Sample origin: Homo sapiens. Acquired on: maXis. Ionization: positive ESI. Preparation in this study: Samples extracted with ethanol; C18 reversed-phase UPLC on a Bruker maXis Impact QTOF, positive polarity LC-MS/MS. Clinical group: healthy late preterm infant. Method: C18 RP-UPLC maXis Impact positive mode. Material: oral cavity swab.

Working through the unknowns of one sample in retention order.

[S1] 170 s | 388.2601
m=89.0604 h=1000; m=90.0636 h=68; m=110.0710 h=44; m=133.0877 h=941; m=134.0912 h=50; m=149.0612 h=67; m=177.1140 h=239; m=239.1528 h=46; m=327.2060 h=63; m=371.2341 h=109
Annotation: Neutral losses: NH3 to 371.2341. Ion formula probably C17H34N5O5+. This spectrum alone may not be enough to confirm it. Estimated probability 0.56.

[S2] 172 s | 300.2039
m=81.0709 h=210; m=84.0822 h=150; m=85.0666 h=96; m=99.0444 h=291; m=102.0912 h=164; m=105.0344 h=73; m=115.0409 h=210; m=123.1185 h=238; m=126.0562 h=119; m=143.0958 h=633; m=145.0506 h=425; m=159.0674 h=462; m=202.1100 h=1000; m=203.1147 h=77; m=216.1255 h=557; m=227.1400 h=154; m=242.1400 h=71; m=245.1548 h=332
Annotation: Low-mass fragments fit 123.1185 C9H15+, 85.0666 C5H9O+, 84.0822 C5H10N+, 81.0709 C6H9+.

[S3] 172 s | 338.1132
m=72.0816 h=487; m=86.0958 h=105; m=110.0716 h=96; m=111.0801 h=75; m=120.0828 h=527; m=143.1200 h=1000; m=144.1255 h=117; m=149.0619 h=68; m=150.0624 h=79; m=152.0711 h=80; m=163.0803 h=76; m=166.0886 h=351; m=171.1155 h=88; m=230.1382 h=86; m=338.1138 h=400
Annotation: Low-mass fragments fit 86.0958 C5H12N+, 72.0816 C4H10N+.

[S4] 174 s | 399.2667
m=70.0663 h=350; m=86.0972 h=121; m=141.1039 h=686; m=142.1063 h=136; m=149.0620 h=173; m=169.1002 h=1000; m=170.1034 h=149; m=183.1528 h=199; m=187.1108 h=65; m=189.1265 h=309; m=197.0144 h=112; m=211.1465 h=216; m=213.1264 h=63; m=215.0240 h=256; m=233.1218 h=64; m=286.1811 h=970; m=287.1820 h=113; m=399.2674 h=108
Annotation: Low-mass fragments fit 141.1039 C7H13N2O+, 86.0972 C5H12N+, 70.0663 C4H8N+.

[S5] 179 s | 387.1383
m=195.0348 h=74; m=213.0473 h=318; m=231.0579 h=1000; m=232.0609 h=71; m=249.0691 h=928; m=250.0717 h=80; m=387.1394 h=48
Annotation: Reads as metal adduct ion. Estimated probability 0.60.

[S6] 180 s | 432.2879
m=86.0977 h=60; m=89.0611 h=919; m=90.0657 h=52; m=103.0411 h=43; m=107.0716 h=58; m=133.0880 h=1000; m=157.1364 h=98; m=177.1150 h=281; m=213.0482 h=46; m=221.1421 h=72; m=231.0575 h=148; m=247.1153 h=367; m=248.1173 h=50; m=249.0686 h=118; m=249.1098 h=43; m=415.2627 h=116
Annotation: Neutral losses: NH3 to 415.2627. Ion formula probably C24H38N3O4+. This scan alone may not settle the call. Estimated probability 0.76.

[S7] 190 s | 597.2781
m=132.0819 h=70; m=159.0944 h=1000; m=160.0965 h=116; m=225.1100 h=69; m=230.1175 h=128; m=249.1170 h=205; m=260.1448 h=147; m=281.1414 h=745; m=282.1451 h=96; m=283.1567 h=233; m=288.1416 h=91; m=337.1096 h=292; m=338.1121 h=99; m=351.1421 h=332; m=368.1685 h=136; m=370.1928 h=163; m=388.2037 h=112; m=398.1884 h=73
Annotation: Ion formula probably C26H45O15+. This scan alone may not settle the call. Some main peaks are unassigned, so the spectrum may be mixed.

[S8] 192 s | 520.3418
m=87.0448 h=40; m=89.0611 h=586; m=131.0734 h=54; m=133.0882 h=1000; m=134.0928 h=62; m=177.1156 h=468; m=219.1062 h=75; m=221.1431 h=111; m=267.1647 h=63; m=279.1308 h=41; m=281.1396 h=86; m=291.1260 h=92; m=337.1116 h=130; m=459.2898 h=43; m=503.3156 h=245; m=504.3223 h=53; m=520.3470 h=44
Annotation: Neutral losses: NH3 to 503.3156. Low-mass fragments fit 89.0611 C4H9O2+. Ranked ion formulas (unconfirmed): C26H51NO7P+ 0.40; C28H46N3O6+ 0.11.

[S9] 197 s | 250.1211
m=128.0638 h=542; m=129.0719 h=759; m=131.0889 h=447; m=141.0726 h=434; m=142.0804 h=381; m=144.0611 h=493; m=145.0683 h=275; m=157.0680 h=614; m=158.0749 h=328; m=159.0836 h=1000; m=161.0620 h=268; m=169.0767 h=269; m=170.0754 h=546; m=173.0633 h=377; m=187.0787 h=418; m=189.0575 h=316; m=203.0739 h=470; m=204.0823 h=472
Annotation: Ranked ion formulas (unconfirmed): C9H20N3O3S+ 0.10.

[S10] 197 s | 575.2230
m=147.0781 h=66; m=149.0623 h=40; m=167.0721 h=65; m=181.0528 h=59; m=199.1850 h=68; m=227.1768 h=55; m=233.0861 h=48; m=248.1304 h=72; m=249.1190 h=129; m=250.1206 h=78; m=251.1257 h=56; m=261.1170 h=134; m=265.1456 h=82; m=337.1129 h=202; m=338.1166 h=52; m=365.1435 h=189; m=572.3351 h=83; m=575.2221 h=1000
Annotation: Ion formula probably C31H36NaO9+. This scan alone may not settle the call.

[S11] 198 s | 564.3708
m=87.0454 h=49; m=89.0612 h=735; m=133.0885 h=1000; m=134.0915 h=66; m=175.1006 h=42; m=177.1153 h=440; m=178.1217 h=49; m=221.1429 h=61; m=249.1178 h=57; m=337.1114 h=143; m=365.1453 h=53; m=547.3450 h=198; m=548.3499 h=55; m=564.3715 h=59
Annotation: Neutral losses: NH3 to 547.3450. Ion formula probably C28H54NO10+. This spectrum alone may not be enough to confirm it. Estimated probability 0.64.

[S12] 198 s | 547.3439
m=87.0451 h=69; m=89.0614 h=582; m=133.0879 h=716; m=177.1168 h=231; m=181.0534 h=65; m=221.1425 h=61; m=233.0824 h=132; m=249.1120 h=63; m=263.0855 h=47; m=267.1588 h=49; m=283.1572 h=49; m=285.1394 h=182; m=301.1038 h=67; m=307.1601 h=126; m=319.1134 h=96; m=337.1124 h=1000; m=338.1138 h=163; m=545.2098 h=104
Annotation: Low-mass fragments fit 89.0614 C4H9O2+, 87.0451 C4H7O2+.

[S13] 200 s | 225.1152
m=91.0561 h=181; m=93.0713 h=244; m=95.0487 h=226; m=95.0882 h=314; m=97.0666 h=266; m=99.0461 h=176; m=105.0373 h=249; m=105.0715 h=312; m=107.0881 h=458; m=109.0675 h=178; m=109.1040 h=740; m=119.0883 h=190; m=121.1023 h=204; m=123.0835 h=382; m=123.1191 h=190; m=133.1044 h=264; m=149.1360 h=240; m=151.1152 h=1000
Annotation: Neutral losses: C2H2O3 to 151.1152, C5H8O4 to 93.0713. Low-mass fragments fit 121.1023 C9H13+, 97.0666 C6H9O+, 93.0713 C7H9+.

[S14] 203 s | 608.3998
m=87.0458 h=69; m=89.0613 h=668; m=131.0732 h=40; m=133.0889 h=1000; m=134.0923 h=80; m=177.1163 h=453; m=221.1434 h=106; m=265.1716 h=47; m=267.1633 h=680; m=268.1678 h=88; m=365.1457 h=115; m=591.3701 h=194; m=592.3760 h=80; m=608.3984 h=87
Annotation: Neutral losses: NH3 to 591.3701. Low-mass fragments fit 89.0613 C4H9O2+, 87.0458 C4H7O2+.

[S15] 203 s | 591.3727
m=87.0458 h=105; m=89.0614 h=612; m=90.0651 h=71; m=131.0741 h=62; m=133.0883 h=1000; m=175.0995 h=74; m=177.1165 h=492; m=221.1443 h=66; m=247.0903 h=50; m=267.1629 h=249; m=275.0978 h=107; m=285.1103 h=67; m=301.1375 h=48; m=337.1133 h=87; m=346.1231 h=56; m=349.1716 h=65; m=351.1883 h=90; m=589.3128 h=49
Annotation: Low-mass fragments fit 89.0614 C4H9O2+, 87.0458 C4H7O2+.
